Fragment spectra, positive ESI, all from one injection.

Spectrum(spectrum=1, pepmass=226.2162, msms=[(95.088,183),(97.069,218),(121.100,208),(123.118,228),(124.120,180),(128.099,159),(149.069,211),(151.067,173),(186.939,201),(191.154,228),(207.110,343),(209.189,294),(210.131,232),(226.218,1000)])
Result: Losses from the precursor: NH3 to 209.189. Best ion formula, uncertain: C14H28NO+. RT 5.9 min.

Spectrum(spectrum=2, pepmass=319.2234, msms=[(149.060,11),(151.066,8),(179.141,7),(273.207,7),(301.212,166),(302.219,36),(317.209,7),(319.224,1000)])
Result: Losses from the precursor: H2O to 301.212. Fragments: 301.212 C18H30NaO2+, 179.141 C10H20NaO+. Best ion formula, uncertain: C18H32NaO3+. RT 5.9 min.

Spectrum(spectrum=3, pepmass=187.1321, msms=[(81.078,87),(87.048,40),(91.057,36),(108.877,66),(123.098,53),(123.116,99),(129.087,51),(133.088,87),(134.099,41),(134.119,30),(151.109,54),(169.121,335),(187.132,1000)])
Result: Losses from the precursor: H2O to 169.121, CH2O2 + H2O to 123.116. C10H19O3+; most likely C10H18O3 as [M+H]+. No structure assigned. RT 6.2 min.
Chance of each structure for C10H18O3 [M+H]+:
- 10-oxocapric acid, O=CCCCCCCCCC(=O)O 11%
- 3-butyl-6-(hydroxymethyl)oxan-2-one, CCCCC1CCC(CO)OC1=O 4%
- 2,5-diethyl-3-hydroxyhexanedial, CCC(C=O)CC(O)C(C=O)CC 4%
- none of these 81%

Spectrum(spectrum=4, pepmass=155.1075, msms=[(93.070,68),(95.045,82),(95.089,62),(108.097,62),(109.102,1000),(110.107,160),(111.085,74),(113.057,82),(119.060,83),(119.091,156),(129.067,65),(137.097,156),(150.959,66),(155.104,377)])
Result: Losses from the precursor: H2O to 137.097, CH2O2 to 109.102. The ion is C9H15O2+. A better scan would help confirm this. RT 6.3 min.

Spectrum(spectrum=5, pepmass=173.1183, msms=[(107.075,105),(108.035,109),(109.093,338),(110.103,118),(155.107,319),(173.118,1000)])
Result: Losses from the precursor: H2O to 155.107. The ion is C9H17O3+. A better scan would help confirm this. RT 6.3 min.

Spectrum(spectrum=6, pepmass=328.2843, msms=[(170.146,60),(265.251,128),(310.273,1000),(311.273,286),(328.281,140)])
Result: Losses from the precursor: H2O to 310.273. Best ion formula, uncertain: C19H38NO3+. A better scan would help confirm this. RT 6.1 min.

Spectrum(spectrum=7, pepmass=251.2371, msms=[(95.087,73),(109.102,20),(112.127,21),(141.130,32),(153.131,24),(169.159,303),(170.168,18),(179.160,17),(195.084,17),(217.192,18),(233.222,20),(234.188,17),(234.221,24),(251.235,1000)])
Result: The ion is C17H31O+. A better scan would help confirm this. RT 6.4 min.

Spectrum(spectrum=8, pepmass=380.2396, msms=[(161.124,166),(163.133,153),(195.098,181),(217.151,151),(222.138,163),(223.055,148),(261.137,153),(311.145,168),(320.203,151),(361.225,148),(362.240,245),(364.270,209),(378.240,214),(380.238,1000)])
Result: The ion is C19H35NNaO5+. This ion alone may not settle the call. RT 5.9 min.

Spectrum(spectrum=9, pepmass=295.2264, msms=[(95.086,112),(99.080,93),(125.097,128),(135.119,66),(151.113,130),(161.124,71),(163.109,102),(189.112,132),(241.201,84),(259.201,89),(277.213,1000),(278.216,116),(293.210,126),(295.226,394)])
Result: C18H31O3+; most likely C18H30O3 as [M+H]+. No structure assigned. RT 6.0 min.

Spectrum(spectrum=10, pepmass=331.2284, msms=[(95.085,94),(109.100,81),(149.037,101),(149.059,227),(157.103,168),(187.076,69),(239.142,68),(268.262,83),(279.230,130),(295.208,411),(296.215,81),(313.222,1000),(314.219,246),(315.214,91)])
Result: Losses from the precursor: 2 H2O to 295.208. Best ion formula, uncertain: C21H31O3+. A better scan would help confirm this. RT 5.9 min.

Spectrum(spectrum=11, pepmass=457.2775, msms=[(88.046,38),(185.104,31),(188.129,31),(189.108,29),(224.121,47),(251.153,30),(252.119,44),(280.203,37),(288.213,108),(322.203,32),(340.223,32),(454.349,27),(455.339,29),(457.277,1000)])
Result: The ion is C22H42NaO8+. This ion alone may not settle the call. RT 6.0 min.

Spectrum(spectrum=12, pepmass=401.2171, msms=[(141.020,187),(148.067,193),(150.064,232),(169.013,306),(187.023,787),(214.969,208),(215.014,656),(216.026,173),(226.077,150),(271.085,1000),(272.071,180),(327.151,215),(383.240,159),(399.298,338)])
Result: Peaks explained: 187.023 C7H7O6+, 169.013 C7H5O5+, 141.020 C6H5O4+. Best ion formula, uncertain: C20H33O8+. RT 6.3 min.

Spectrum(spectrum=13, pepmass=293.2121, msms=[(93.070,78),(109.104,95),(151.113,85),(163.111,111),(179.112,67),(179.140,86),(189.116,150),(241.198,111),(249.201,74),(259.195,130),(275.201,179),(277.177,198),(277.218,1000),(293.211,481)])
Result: Losses from the precursor: H2O to 275.201. Best ion formula, uncertain: C18H29O3+. RT 6.3 min.

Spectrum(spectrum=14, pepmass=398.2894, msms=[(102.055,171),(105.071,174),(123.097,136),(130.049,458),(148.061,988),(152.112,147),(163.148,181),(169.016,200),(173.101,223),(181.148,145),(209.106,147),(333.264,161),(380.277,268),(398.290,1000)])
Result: Losses from the precursor: H2O to 380.277. C22H40NO5+; most likely C22H39NO5 as [M+H]+. No structure assigned. RT 6.3 min.

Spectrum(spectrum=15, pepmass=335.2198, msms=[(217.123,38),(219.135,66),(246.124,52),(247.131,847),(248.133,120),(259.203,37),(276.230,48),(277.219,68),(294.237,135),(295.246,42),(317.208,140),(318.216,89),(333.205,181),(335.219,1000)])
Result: Losses from the precursor: H2O to 317.208. Best ion formula, uncertain: C18H32NaO4+. This ion alone may not settle the call. RT 6.0 min.

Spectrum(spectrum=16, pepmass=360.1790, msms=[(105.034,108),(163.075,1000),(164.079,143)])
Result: [M+NH4]+ of C20H22O5; best candidate, uncertain: Di(propylene glycol) dibenzoate, CC(COCC(C)OC(=O)c1ccccc1)OC(=O)c1ccccc1. RT 6.0 min.
Chance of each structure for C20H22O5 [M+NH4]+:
- Di(propylene glycol) dibenzoate, CC(COCC(C)OC(=O)c1ccccc1)OC(=O)c1ccccc1 62%
- 2-(2-benzoyloxypropoxy)propyl benzoate, CC(COC(=O)c1ccccc1)OCC(C)OC(=O)c1ccccc1 14%
- 2-(1-benzoyloxypropan-2-yloxy)propyl benzoate, CC(COC(=O)c1ccccc1)OC(C)COC(=O)c1ccccc1 6%
- 3-(3-benzoyloxypropoxy)propyl benzoate, O=C(OCCCOCCCOC(=O)c1ccccc1)c1ccccc1 4%
- none of these 14%

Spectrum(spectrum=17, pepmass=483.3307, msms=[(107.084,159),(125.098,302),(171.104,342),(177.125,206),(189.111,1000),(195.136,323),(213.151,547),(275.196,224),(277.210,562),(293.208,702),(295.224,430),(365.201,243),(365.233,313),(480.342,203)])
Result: No annotation. RT 6.4 min.

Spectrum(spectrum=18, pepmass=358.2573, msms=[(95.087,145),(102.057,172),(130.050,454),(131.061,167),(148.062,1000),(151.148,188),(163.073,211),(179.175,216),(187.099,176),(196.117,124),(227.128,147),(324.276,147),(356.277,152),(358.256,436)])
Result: Fragment formulas: 148.062 C5H10NO4+, 130.050 C5H8NO3+. [M+H]+ of C19H35NO5; a weak lead is 2-(tetradecanoylamino)pentanedioic acid, CCCCCCCCCCCCCC(=O)NC(CCC(=O)O)C(=O)O or something close to it. RT 5.9 min.
Chance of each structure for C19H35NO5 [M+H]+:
- 2-(tetradecanoylamino)pentanedioic acid, CCCCCCCCCCCCCC(=O)NC(CCC(=O)O)C(=O)O 43%
- CCCCCCCCCC(=O)NC(CCC(=O)O)C(=O)OC(C)(C)C 4%
- none of these 53%

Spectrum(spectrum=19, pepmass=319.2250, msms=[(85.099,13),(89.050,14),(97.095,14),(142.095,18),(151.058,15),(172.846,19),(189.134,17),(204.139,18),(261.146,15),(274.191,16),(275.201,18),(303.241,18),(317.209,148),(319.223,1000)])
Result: The ion is C18H32NaO3+. This ion alone may not settle the call. RT 6.3 min.

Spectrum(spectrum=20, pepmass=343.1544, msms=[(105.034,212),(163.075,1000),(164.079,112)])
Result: Main product ions: 163.075 C10H11O2+, 105.034 C7H5O+. [M+H]+ of C20H22O5; best candidate, uncertain: Di(propylene glycol) dibenzoate, CC(COCC(C)OC(=O)c1ccccc1)OC(=O)c1ccccc1. RT 5.9 min.
Chance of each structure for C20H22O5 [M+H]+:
- Di(propylene glycol) dibenzoate, CC(COCC(C)OC(=O)c1ccccc1)OC(=O)c1ccccc1 61%
- 2-(2-benzoyloxypropoxy)propyl benzoate, CC(COC(=O)c1ccccc1)OCC(C)OC(=O)c1ccccc1 11%
- 3-(3-benzoyloxypropoxy)propyl benzoate, O=C(OCCCOCCCOC(=O)c1ccccc1)c1ccccc1 10%
- 2-(1-benzoyloxypropan-2-yloxy)propyl benzoate, CC(COC(=O)c1ccccc1)OC(C)COC(=O)c1ccccc1 9%
- none of these 9%

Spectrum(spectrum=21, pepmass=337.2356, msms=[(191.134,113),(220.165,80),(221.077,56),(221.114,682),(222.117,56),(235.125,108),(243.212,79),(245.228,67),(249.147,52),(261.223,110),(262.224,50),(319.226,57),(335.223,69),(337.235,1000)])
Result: Best ion formula, uncertain: C20H33O4+. RT 6.3 min.

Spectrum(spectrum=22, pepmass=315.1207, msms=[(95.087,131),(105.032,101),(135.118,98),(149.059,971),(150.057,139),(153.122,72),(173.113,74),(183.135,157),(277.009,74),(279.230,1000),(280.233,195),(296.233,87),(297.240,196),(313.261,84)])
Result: Best ion formula, uncertain: C18H19O5+. A better scan would help confirm this. Much of the strong signal is not assigned to this ion. RT 6.4 min.

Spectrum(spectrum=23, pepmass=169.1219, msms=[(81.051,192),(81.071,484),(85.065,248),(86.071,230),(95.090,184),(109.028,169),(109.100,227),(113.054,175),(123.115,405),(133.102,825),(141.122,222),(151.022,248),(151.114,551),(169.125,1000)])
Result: Losses from the precursor: 2 H2O to 133.102, C2H4O2 to 109.100. Low-mass fragments fit 81.071 C6H9+. RT 6.3 min.

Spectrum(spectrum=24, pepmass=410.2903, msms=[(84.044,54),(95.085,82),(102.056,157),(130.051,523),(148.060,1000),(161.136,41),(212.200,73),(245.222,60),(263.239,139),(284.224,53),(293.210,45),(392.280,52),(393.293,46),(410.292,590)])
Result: Fragment formulas: 263.239 C18H31O+, 148.060 C5H10NO4+, 130.051 C5H8NO3+, 102.056 C4H8NO2+. C23H40NO5+; most likely C23H39NO5 as [M+H]+. No structure assigned. RT 6.3 min.

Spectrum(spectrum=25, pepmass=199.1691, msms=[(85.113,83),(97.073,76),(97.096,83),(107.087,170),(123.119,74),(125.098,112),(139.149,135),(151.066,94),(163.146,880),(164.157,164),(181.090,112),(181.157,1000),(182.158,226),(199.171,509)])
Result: Losses from the precursor: C2H4O2 to 139.149. Assigned ions: 181.157 C12H21O+, 139.149 C10H19+, 125.098 C8H13O+, 107.087 C8H11+. [M+H]+ of C12H22O2; a weak lead is 5-Dodecanolide, CCCCCCCC1CCCC(=O)O1 or something close to it. RT 5.9 min.
Chance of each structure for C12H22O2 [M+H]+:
- 6-hexyl-5-methyloxan-2-one, CCCCCCC1OC(=O)CCC1C 7%
- 5-Dodecanolide, CCCCCCCC1CCCC(=O)O1 6%
- 10-Methylundecan-4-olide, CC(C)CCCCCC1CCC(=O)O1 5%
- none of these 82%

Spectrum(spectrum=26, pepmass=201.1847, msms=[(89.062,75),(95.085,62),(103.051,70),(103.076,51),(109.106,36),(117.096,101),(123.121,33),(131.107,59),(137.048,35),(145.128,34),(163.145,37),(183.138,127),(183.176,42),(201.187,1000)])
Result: Losses from the precursor: H2O to 183.176. Best ion formula, uncertain: C12H25O2+. RT 6.3 min.

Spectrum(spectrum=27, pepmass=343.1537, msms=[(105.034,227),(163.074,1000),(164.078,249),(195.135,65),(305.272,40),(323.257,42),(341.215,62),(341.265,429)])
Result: Main product ions: 163.074 C10H11O2+, 105.034 C7H5O+. [M+H]+ of C20H22O5, probably Di(propylene glycol) dibenzoate, CC(COCC(C)OC(=O)c1ccccc1)OC(=O)c1ccccc1. RT 6.4 min.
Chance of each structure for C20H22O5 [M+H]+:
- Di(propylene glycol) dibenzoate, CC(COCC(C)OC(=O)c1ccccc1)OC(=O)c1ccccc1 71%
- 2-(2-benzoyloxypropoxy)propyl benzoate, CC(COC(=O)c1ccccc1)OCC(C)OC(=O)c1ccccc1 9%
- 3-(3-benzoyloxypropoxy)propyl benzoate, O=C(OCCCOCCCOC(=O)c1ccccc1)c1ccccc1 6%
- none of these 14%

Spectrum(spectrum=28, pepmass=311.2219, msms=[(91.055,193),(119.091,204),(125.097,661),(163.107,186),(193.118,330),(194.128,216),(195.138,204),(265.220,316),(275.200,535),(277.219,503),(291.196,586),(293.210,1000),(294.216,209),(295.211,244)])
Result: Losses from the precursor: 2 H2O to 275.200, CH2O2 to 265.220. Best ion formula, uncertain: C18H31O4+. RT 6.0 min.

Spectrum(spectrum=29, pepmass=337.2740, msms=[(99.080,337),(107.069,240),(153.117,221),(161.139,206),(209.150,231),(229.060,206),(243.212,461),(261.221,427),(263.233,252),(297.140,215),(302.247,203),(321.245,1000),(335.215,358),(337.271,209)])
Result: Best ion formula, uncertain: C21H37O3+. RT 6.2 min.

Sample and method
Sample origin: Homo sapiens
Mass spectrometer: maXis
Study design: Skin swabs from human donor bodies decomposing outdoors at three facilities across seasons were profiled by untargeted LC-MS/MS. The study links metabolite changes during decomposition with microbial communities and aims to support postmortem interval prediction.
Extract: 80% methanol
Material: skin swab
Treatment: decomposition of donor body outdoors
Clinical group: deceased
Method: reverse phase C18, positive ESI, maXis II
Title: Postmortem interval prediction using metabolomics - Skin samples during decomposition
